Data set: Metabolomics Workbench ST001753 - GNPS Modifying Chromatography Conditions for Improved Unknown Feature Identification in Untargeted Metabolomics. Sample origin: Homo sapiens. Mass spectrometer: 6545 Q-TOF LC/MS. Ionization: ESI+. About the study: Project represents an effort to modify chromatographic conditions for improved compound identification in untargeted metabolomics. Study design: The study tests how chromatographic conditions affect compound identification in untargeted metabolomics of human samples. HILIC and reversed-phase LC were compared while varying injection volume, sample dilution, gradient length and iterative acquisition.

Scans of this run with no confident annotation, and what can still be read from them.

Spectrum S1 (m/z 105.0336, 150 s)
51.024 41 C4H3+ (loss of C3H2O)
77.039 100 C6H5+ (loss of CO)
105.031 10
Result: Tentative composition C7H5O+.

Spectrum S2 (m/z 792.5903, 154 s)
184.072 100 C5H15NO4P+
792.588 86 C46H83NO7P+ (precursor)
Result: Probably PC O-38:6, C46H82NO7P, as [M+H]+.

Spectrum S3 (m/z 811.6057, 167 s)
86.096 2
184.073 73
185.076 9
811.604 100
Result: [M+H]+ of PC 38:4, C46H84NO8P. The selected precursor is its M+1 isotope peak.

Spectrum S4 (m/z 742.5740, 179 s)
184.072 100 C5H15NO4P+
742.574 68 C42H81NO7P+ (precursor)
Result: Ion C42H81NO7P+, likely [M+H]+ of C42H80NO7P; structure open. Class: Glycerophospholipids.

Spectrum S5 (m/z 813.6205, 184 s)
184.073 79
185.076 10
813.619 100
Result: [M+H]+ of PC 38:3, C46H86NO8P. The selected precursor is its M+1 isotope peak.

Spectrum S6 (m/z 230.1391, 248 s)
43.056 6
44.050 7 C2H6N+ (loss of C10H10N4)
57.072 7
66.035 3
67.053 4
82.065 13 C5H8N+ (loss of C7H8N4)
83.086 5
121.075 4
124.087 23 C6H10N3+ (loss of C6H6N2)
148.087 5 C8H10N3+ (loss of C4H6N2)
149.077 5
189.111 6
199.096 5
230.139 100 C12H16N5+ (precursor)
Result: Tentative composition C12H16N5+. This spectrum alone may not be enough to confirm it.

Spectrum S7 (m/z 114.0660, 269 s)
43.030 12
44.050 100 C2H6N+ (loss of C2H2N2O)
58.029 3
96.077 2
114.066 13 C4H8N3O+ (precursor)
Result: Likely Creatinine, CN1CC(=O)NC1=N or a close isomer (C4H7N3O, [M+H]+).
Possible structures for C4H7N3O [M+H]+ (probability): Creatinine, CN1CC(=O)NC1=N, p=0.35; none of these, p=0.65

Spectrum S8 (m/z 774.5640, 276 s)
45.046 3
89.060 3
184.073 83 C5H15NO4P+
756.554 100 C42H79NO8P+ (loss of H2O)
757.560 20 C42H80NO8P+•
774.557 9 C42H81NO9P+ (precursor)
Result: Ion C42H81NO9P+, likely [M+H]+ of C42H80NO9P; structure open. Class: Glycerophospholipids.

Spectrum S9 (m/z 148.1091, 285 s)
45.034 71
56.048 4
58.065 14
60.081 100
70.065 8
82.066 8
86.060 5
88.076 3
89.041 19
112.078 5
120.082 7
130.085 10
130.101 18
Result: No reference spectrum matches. No formula scored well. Fragments with one fitting formula: 86.060 C4H8NO+, 82.066 C5H8N+, 70.065 C4H8N+, 60.081 C3H10N+, 58.065 C3H8N+, 45.034 C2H5O+.

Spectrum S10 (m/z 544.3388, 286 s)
86.094 7
100.112 5 C6H14N+
104.107 83 C5H14NO+
105.109 5
131.085 5 C10H11+
146.978 5
179.103 4
184.033 7
184.073 100 C5H15NO4P+
199.036 6 C5H12O6P+
486.267 6
526.330 6 C28H49NO6P+ (loss of H2O)
527.320 3
544.337 62 C28H51NO7P+ (precursor)
Result: Probably LPC 20:4, C28H50NO7P, as [M+H]+.

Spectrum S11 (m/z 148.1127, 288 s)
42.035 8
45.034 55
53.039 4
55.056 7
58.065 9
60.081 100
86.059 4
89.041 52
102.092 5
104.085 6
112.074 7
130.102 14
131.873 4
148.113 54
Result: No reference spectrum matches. No formula scored well. Neutral losses: H2O to 130.102, C3H9N to 89.041. Fragments with one fitting formula: 42.035 C2H4N+.

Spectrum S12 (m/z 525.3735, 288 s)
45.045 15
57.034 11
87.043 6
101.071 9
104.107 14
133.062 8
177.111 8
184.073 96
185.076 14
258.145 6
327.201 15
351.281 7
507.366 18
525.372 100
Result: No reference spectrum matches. No formula scored well. Neutral losses: H2O to 507.366. Fragments with one fitting formula: 104.107 C5H14NO+, 101.071 C4H9N2O+, 87.043 C4H7O2+, 57.034 C3H5O+.

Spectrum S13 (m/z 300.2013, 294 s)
45.034 74 C2H5O+
59.059 4
73.064 8 C4H9O+
89.059 100 C4H9O2+
120.081 9
133.085 46 C6H13O3+ (loss of C6H17NO4)
147.082 11
177.116 3
210.111 9
210.186 39
221.132 5
245.153 7
262.101 5
283.174 9 C12H27O7+ (loss of NH3)
Result: Likely Hexaethylene glycol, OCCOCCOCCOCCOCCOCCO (C12H26O7, [M+NH4]+).
Possible structures for C12H26O7 [M+NH4]+ (probability): Hexaethylene glycol, OCCOCCOCCOCCOCCOCCO, p=0.88; none of these, p=0.12

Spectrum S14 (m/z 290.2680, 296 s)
57.072 34
58.065 30 C3H8N+
74.060 27 C3H8NO+
85.100 13 C6H13+
88.076 28 C4H10NO+
108.090 24
118.083 15
122.081 30 C4H12NO3+ (loss of C12H24)
182.085 18
190.216 9
219.171 20
242.247 89 C15H32NO+ (loss of CH4O2)
272.251 16
290.269 100 C16H36NO3+ (precursor)
Result: Ion C16H36NO3+, likely [M+H]+ of C16H35NO3; structure open.

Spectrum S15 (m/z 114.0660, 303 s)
43.029 31
44.013 17 CH2NO+ (loss of C3H6N2)
44.050 100 C2H6N+ (loss of C2H2N2O)
96.080 3
Result: Likely Creatinine, CN1CC(=O)NC1=N or a close isomer (C4H7N3O, [M+H]+).
Possible structures for C4H7N3O [M+H]+ (probability): Creatinine, CN1CC(=O)NC1=N, p=0.35; none of these, p=0.65

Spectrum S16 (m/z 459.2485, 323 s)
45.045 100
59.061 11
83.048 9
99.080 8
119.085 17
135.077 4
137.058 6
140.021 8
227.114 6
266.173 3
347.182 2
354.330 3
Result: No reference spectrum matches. No formula scored well. Fragments with one fitting formula: 119.085 C9H11+, 59.061 C2H7N2+.

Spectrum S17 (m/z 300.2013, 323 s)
45.034 33 C2H5O+
59.059 3
85.027 3
89.060 100 C4H9O2+
107.058 5
115.056 4
133.085 13 C6H13O3+ (loss of C6H17NO4)
145.053 3
164.103 3
177.110 2
223.167 4
238.180 4
282.259 4
Result: Likely Hexaethylene glycol, OCCOCCOCCOCCOCCOCCO (C12H26O7, [M+NH4]+).
Possible structures for C12H26O7 [M+NH4]+ (probability): Hexaethylene glycol, OCCOCCOCCOCCOCCOCCO, p=0.89; none of these, p=0.11

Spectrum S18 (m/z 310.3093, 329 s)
57.070 100 C4H9+
69.070 64 C5H9+
71.085 34 C5H11+
81.070 28 C6H9+
83.086 67 C6H11+
85.030 14
85.098 13
97.064 26 C6H9O+
97.101 25 C7H13+
98.096 21 C6H12N+
98.984 11
100.075 22 C5H10NO+
167.142 13 C11H19O+ (loss of C9H21N)
174.098 14
Result: Tentatively the lipid FA 20:1 amide (C20H39NO, [M+H]+).

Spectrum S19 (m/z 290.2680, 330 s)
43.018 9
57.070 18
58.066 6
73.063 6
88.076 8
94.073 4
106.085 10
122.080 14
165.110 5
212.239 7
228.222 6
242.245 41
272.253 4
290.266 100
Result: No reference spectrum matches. No formula scored well. Fragments with one fitting formula: 122.080 C4H12NO3+, 88.076 C4H10NO+, 58.066 C3H8N+, 57.070 C4H9+, 43.018 C2H3O+.

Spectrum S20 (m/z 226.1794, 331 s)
57.070 66 C4H9+ (loss of C9H15NO2)
69.069 31 C5H9+ (loss of C8H15NO2)
81.069 36 C6H9+ (loss of C7H15NO2)
83.085 15 C6H11+ (loss of C7H13NO2)
93.069 14 C7H9+ (loss of C6H15NO2)
95.086 17 C7H11+ (loss of C6H13NO2)
97.101 24 C7H13+ (loss of C6H11NO2)
100.077 56
112.049 100
121.101 21 C9H13+ (loss of C4H11NO2)
123.113 22
131.086 43 C10H11+ (loss of C3H13NO2)
147.116 30
173.133 24 C13H17+ (loss of 2 H2O + NH3)
Result: Composition C13H24NO2+; not identified further.

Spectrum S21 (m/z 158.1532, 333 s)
41.039 49 C3H5+ (loss of C6H15NO)
41.062 2
43.019 3
46.029 20 CH4NO+ (loss of C8H16)
49.972 3
57.071 100
58.066 40 C3H8N+ (loss of C6H12O)
79.053 19 C6H7+ (loss of C3H13NO)
102.091 20 C5H12NO+ (loss of C4H8)
158.153 44 C9H20NO+ (precursor)
Result: Ion C9H20NO+, likely [M+H]+ of C9H19NO; structure open.

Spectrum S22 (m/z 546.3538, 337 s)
86.097 8 C5H12N+
87.099 8
104.107 100 C5H14NO+
106.114 6
133.084 7
152.095 4
184.072 90
185.071 5
186.077 5
202.101 7
249.221 5 C17H29O+
487.278 63 C23H45NaO7P+ (loss of C3H9N)
528.344 8 C26H52NNaO6P+ (loss of H2O)
546.354 100 C26H54NNaO7P+ (precursor)
Result: Tentative composition C26H54NNaO7P+.

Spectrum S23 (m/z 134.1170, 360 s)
45.034 3
58.068 10
64.927 21
86.096 100 C5H12N+ (loss of CH4O2)
102.090 5 C5H12NO+ (loss of CH4O)
105.954 8
106.064 11
Result: Ion C6H16NO2+, likely [M+H]+ of C6H15NO2; structure open. This scan alone may not settle the call.

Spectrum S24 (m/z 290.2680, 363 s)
43.054 6 C3H7+
56.051 13
60.044 10 C2H6NO+
71.086 7 C5H11+
74.060 21 C3H8NO+
86.057 5
90.061 4
122.082 9 C4H12NO3+ (loss of C12H24)
169.083 9
199.052 8
206.135 5
242.248 75 C15H32NO+ (loss of CH4O2)
243.244 6
290.267 100 C16H36NO3+ (precursor)
Result: Tentative composition C16H36NO3+. This scan alone may not settle the call.

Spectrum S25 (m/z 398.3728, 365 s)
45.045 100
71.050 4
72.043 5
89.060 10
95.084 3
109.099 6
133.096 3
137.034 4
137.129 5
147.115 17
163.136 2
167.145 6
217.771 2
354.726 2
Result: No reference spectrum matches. Formula candidates: C23H48N3O2+ (55% of fragment height). Fragments with one fitting formula: 89.060 C4H9O2+, 72.043 C3H6NO+.

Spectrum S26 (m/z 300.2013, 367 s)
45.034 77 C2H5O+
53.038 2
89.059 100 C4H9O2+
95.086 15 C7H11+
133.084 25
149.129 3
151.090 8
159.081 5
175.148 6
210.178 10
211.190 6
213.107 8
239.145 7
Result: Likely Hexaethylene glycol, OCCOCCOCCOCCOCCOCCO (C12H26O7, [M+NH4]+).
Possible structures for C12H26O7 [M+NH4]+ (probability): Hexaethylene glycol, OCCOCCOCCOCCOCCOCCO, p=0.88; none of these, p=0.12

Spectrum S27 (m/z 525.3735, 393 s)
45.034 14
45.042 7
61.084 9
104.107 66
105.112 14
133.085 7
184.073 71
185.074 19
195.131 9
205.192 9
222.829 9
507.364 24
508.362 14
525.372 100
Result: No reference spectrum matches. No formula scored well. Neutral losses: H2O to 507.364. Fragments with one fitting formula: 104.107 C5H14NO+, 45.034 C2H5O+.

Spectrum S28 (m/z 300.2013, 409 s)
45.034 85 C2H5O+
89.059 100 C4H9O2+
90.092 4
115.060 3
129.090 4
130.053 6
131.086 6 C10H11+ (loss of C2H19NO7)
133.085 11
210.152 3
210.188 12
238.173 7
241.100 4
255.199 5
266.216 10
Result: Likely Hexaethylene glycol, OCCOCCOCCOCCOCCOCCO (C12H26O7, [M+NH4]+).
Possible structures for C12H26O7 [M+NH4]+ (probability): Hexaethylene glycol, OCCOCCOCCOCCOCCOCCO, p=0.88; none of these, p=0.12

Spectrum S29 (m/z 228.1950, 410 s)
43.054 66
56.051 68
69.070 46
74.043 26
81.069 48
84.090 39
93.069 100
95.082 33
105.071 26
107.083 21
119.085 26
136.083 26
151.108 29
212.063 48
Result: Composition C13H26NO2+; not identified further.
